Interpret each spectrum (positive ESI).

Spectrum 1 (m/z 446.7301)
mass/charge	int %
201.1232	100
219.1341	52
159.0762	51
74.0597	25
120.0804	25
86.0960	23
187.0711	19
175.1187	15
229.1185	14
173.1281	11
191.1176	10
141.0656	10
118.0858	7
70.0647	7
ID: By mass alone: 173.1281 C8H17N2O2+, 159.0762 C6H11N2O3+, 141.0656 C6H9N2O2+, 120.0804 C8H10N+, 118.0858 C5H12NO2+, 86.0960 C5H12N+, 74.0597 C3H8NO+, 70.0647 C4H8N+. Observed at 3.6 min.

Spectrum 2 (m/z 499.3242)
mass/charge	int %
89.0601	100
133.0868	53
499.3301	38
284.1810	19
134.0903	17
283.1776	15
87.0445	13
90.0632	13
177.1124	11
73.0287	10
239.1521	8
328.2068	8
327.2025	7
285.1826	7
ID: By mass alone: 89.0601 C4H9O2+, 87.0445 C4H7O2+, 73.0287 C3H5O2+. Observed at 10.9 min.

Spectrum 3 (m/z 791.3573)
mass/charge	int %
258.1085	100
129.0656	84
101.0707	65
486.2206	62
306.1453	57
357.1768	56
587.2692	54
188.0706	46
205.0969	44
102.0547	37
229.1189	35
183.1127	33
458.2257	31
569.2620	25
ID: By mass alone: 129.0656 C5H9N2O2+, 102.0547 C4H8NO2+, 101.0707 C4H9N2O+. Observed at 3.9 min.

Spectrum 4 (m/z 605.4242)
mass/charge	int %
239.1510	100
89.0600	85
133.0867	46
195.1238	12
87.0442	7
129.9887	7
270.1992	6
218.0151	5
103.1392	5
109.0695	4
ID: Composition C30H62NaO10+; not identified further. Likely class: Organooxygen compounds. This ion alone may not settle the call. Observed at 13.8 min.

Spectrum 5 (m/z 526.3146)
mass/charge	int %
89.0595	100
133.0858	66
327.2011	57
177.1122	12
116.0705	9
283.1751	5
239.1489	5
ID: Ranked ion formulas (unconfirmed): C24H49NO9P+, score 0.85. The first would be C24H48NO9P as [M+H]+. Assuming C24H49NO9P+: main product ions: 177.1122 C8H17O4+, 133.0858 C6H13O3+, 89.0595 C4H9O2+. Observed at 10.4 min.

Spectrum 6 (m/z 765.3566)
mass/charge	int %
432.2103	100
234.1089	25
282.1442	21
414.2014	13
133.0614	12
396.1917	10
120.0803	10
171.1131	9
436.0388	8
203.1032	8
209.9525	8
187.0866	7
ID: Tentative composition C40H50N6NaO8+. This ion alone may not settle the call. Observed at 4.2 min.

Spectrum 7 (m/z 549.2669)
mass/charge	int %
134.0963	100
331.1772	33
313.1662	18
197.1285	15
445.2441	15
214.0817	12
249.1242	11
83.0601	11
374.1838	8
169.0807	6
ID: Ranked ion formulas (unconfirmed): C25H37N6O8+, score 0.09. By mass alone: 134.0963 C9H12N+, 83.0601 C4H7N2+. Observed at 3.2 min.

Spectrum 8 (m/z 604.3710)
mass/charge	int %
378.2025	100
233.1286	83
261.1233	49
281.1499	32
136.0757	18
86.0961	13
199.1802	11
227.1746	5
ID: Tentative composition C31H50N5O7+. This spectrum alone may not be enough to confirm it. Observed at 5.0 min.

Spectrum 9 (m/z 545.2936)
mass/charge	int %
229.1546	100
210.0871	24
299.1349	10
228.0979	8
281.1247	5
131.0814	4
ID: Tentative composition C23H41N6O9+. This ion alone may not settle the call. Observed at 3.0 min.

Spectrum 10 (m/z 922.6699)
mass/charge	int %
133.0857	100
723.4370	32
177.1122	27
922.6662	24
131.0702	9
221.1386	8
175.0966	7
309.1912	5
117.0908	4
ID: Peaks explained: 723.4370 C32H67O17+, 177.1122 C8H17O4+, 133.0857 C6H13O3+. Tentative composition C45H96NO17+. Observed at 11.0 min.
Possible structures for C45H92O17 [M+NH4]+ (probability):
CCCCCCCCCCCCCOCCOCCOCCOCCOCCOCCOCCOCCOCCOCCOCCOCCOCCOCCOCCOCCO 32%
not listed 68%

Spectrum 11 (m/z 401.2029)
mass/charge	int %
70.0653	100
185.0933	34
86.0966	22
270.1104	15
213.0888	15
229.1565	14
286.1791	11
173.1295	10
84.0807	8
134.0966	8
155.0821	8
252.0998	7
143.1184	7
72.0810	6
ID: C17H29N4O7+; most likely C17H28N4O7 as [M+H]+. No structure assigned. A better scan would help confirm this. Observed at 2.9 min.
Possible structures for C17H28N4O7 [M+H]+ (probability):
CCC(C)C(NC(=O)C1CCCN1C(=O)CNC(=O)C(N)CC(=O)O)C(=O)O (in silico) 8%
CC(C)CC(NC(=O)C1CCCN1C(=O)CNC(=O)C(N)CC(=O)O)C(=O)O (in silico) 3%
not listed 89%

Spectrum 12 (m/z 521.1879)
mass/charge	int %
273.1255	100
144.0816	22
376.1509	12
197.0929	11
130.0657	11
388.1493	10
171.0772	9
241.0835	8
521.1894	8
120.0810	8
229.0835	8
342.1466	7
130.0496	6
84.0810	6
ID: By mass alone: 130.0496 C5H8NO3+, 120.0810 C8H10N+, 84.0810 C5H10N+. Observed at 2.9 min.

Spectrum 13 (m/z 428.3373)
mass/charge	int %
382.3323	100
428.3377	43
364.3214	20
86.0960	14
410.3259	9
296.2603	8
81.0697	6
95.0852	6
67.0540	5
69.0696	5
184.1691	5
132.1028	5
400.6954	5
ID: Main product ions: 410.3259 C24H44NO4+, 364.3214 C23H42NO2+, 86.0960 C5H12N+, 81.0697 C6H9+. C24H46NO5+; most likely C24H45NO5 as [M+H]+. No structure assigned. Observed at 8.6 min.

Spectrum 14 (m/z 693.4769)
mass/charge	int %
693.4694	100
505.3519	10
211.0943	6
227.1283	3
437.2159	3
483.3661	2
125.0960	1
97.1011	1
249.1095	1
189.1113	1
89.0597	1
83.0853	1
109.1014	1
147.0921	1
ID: By mass alone: 125.0960 C8H13O+, 109.1014 C8H13+, 97.1011 C7H13+, 89.0597 C4H9O2+, 83.0853 C6H11+. Observed at 11.8 min.

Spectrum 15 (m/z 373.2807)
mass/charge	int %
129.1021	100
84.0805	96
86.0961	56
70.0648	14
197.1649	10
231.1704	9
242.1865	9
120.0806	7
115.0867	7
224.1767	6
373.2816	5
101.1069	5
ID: Peaks explained: 129.1021 C6H13N2O+, 84.0805 C5H10N+. Tentatively Leu-Lys-Leu, CC(C)CC(N)C(=O)NC(CCCCN)C(=O)NC(CC(C)C)C(=O)O or a related isomer (C18H36N4O4, [M+H]+). Likely class: Polypeptides. Observed at 3.4 min.

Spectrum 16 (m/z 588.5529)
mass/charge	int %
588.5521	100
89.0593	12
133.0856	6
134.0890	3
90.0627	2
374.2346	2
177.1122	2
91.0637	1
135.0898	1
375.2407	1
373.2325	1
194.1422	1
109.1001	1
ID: By mass alone: 133.0856 C6H13O3+, 89.0593 C4H9O2+. Observed at 11.4 min.

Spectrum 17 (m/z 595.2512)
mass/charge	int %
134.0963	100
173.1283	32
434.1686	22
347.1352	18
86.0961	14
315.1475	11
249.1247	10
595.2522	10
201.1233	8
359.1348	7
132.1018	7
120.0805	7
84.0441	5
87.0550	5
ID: By mass alone: 173.1283 C8H17N2O2+, 134.0963 C9H12N+, 132.1018 C6H14NO2+, 120.0805 C8H10N+, 86.0961 C5H12N+, 84.0441 C4H6NO+. Observed at 3.6 min.

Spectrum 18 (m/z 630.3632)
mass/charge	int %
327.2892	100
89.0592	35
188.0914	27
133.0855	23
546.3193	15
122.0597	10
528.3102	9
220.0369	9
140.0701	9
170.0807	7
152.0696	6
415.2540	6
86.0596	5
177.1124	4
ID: Ranked ion formulas (unconfirmed): C35H52NO9+, score 0.50. By mass alone: 170.0807 C8H12NO3+, 140.0701 C7H10NO2+, 133.0855 C6H13O3+, 122.0597 C7H8NO+, 89.0592 C4H9O2+. Observed at 10.3 min.

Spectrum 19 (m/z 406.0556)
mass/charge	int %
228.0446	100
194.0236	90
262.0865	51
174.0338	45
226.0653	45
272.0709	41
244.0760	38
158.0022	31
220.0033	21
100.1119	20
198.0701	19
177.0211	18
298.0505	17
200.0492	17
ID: By mass alone: 100.1119 C6H14N+. Observed at 2.9 min.

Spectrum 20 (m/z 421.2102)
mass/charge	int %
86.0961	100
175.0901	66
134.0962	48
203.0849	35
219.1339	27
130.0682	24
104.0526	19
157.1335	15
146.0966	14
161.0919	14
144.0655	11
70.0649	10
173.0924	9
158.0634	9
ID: By mass alone: 173.0924 C7H13N2O3+, 161.0919 C6H13N2O3+, 157.1335 C8H17N2O+, 146.0966 C10H12N+, 144.0655 C6H10NO3+, 134.0962 C9H12N+, 86.0961 C5H12N+, 70.0649 C4H8N+. Observed at 2.9 min.

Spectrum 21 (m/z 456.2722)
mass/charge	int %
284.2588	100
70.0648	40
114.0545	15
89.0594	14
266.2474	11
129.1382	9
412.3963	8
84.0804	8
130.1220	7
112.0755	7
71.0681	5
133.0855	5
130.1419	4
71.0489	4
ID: Ranked ion formulas (unconfirmed): C20H43NO8P+, score 0.57. The first would be C20H42NO8P as [M+H]+. Assuming C20H43NO8P+: assigned ions: 284.2588 C17H34NO2+, 266.2474 C17H32NO+, 114.0545 C5H8NO2+, 89.0594 C4H9O2+, 84.0804 C5H10N+, 70.0648 C4H8N+. Observed at 9.6 min.

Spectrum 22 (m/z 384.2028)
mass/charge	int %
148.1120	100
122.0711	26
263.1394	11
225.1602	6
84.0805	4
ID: By mass alone: 148.1120 C10H14N+, 122.0711 C6H8N3+. Observed at 2.6 min.

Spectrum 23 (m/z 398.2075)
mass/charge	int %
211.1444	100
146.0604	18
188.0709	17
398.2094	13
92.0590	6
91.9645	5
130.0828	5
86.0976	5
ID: Main product ions: 211.1444 C11H19N2O2+, 188.0709 C11H10NO2+, 146.0604 C9H8NO+. C22H28N3O4+; most likely C22H27N3O4 as [M+H]+. No structure assigned. Observed at 5.4 min.

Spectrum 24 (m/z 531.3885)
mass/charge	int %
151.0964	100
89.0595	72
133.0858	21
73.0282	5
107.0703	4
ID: C27H56NaO8+; most likely C27H56O8 as [M+Na]+. No structure assigned. Likely class: Organooxygen compounds. This ion alone may not settle the call. Observed at 13.5 min.

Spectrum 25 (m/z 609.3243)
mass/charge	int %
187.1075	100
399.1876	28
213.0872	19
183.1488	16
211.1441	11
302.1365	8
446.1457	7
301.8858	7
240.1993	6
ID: Unassigned. Observed at 3.2 min.

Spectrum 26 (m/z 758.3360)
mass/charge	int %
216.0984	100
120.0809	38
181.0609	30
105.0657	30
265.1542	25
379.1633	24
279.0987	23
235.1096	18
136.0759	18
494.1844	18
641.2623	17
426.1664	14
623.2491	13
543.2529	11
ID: By mass alone: 136.0759 C8H10NO+, 120.0809 C8H10N+, 105.0657 C3H9N2O2+. Observed at 4.3 min.

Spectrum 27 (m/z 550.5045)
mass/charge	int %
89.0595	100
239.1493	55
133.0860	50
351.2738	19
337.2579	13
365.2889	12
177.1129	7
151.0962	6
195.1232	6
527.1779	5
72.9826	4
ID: Peaks explained: 351.2738 C18H39O6+, 239.1493 C10H23O6+. C31H68NO6+; most likely C31H64O6 as [M+NH4]+. No structure assigned. Observed at 13.9 min.
Possible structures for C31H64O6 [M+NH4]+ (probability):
CCCCCCCCCCCCCOCCOCCOCCOCCOCCOCCCCCCCC 24%
CCCCCCCCCCCCCCCCCCCCCOCCOCCOCCOCCOCCO (in silico) 6%
not listed 70%

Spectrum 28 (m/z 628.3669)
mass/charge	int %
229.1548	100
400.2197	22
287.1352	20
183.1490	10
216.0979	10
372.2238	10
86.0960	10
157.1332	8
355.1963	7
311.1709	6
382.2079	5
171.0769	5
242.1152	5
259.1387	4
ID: Tentative composition C28H50N7O9+. This ion alone may not settle the call. Observed at 3.9 min.

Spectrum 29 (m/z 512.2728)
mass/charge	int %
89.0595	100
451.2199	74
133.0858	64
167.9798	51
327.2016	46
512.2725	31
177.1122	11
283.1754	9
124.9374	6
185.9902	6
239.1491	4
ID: By mass alone: 133.0858 C6H13O3+, 89.0595 C4H9O2+. Observed at 10.5 min.

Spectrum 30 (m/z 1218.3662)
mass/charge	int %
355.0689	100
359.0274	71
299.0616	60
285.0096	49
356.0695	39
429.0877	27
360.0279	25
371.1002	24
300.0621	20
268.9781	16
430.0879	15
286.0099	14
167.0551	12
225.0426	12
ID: Likely siloxane background ion. Observed at 12.9 min.

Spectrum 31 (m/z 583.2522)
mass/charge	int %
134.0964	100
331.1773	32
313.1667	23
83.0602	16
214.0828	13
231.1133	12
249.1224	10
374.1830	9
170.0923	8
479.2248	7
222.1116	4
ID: By mass alone: 170.0923 C7H12N3O2+, 134.0964 C9H12N+, 83.0602 C4H7N2+. Observed at 3.7 min.

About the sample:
Sample origin: Amycolatopsis japonicum
Mass spectrometer: Orbitrap ID-X
Preparation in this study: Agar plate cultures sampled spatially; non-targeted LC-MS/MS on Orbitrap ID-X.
Setting: agar plate
Title: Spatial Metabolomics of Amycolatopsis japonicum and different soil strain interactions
